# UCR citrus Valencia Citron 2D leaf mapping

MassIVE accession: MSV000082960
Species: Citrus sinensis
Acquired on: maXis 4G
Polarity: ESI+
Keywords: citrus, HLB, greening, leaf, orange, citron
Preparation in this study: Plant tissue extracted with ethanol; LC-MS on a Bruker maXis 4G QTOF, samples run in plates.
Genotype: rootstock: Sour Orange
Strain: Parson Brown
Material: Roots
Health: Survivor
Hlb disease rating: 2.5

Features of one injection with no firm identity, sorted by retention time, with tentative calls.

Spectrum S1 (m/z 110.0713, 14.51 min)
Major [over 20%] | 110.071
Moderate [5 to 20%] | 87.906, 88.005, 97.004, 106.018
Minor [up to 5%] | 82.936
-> Ion formula probably C5H8N3+.

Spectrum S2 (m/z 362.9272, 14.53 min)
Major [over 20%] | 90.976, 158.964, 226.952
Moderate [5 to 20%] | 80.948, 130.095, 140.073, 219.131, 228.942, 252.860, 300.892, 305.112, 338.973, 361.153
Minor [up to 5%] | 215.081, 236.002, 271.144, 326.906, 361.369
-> Likely inorganic or metal-containing ion. Estimated probability 0.80.

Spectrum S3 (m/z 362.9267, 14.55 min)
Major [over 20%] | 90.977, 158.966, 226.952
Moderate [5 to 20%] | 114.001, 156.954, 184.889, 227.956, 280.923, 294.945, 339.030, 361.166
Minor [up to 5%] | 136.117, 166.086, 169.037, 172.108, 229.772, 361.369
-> Likely inorganic or metal-containing ion. Estimated probability 0.80.

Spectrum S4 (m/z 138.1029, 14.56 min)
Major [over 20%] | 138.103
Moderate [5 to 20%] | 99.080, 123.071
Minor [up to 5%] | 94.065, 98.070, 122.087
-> Ion formula probably C7H12N3+.

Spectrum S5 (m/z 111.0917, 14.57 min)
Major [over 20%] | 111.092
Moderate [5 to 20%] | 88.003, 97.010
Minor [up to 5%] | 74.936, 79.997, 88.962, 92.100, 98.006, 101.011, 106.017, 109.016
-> Ion formula probably C6H11N2+. This scan alone may not settle the call.

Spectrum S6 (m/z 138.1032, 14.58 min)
Major [over 20%] | 138.104 [C7H12N3+ (precursor)]
Minor [up to 5%] | 92.050 [C6H6N+ loss of CH6N2], 97.046, 97.069, 98.097 [C6H12N+ loss of CN2], 111.091 [C6H11N2+ loss of HCN], 116.971, 123.080
-> Likely formula C7H11N3 ([M+H]+, ion C7H12N3+). This scan alone may not settle the call. Estimated probability 0.77.

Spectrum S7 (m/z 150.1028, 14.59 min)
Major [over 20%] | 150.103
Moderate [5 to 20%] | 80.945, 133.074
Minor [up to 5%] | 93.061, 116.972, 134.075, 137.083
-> Ion formula probably C8H12N3+. This scan alone may not settle the call.

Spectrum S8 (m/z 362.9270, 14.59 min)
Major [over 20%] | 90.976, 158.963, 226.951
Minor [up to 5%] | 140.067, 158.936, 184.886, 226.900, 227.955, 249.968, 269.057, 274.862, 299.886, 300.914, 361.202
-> Likely inorganic or metal-containing ion. Estimated probability 0.80.

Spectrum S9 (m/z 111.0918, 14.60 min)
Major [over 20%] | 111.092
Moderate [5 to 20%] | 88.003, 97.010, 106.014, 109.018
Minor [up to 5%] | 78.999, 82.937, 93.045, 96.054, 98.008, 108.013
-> Ion formula probably C6H11N2+. This scan alone may not settle the call.

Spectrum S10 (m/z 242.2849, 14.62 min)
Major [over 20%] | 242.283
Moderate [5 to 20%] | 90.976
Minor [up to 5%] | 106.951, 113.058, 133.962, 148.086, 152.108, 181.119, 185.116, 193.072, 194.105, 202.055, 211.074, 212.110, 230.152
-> Ion formula probably C16H36N+. This scan alone may not settle the call.

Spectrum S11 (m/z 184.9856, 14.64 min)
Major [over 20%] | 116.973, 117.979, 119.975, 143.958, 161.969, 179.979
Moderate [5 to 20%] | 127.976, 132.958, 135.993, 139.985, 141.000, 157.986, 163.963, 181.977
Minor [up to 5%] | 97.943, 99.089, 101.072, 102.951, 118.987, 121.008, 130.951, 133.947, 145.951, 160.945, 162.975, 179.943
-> Likely inorganic or metal-containing ion. Estimated probability 0.80.

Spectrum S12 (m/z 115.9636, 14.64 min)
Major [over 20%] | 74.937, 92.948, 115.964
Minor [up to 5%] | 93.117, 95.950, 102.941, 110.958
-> Likely inorganic or metal-containing ion. Estimated probability 0.80.

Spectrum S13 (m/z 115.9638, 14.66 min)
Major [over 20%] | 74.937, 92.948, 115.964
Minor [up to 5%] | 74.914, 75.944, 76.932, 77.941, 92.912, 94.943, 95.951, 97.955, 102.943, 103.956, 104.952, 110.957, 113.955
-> Likely inorganic or metal-containing ion. Estimated probability 0.80.

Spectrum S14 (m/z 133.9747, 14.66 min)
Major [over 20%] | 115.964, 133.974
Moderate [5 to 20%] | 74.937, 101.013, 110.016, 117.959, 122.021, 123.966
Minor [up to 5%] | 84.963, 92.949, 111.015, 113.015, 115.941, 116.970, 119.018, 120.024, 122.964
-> Likely inorganic or metal-containing ion. Estimated probability 0.80.

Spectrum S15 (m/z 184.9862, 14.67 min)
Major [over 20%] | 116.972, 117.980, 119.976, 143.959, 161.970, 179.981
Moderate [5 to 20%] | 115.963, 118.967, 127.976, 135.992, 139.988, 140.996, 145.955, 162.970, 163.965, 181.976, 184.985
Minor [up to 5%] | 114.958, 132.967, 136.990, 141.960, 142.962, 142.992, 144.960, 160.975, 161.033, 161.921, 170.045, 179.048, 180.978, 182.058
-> Likely inorganic or metal-containing ion. Estimated probability 0.80.
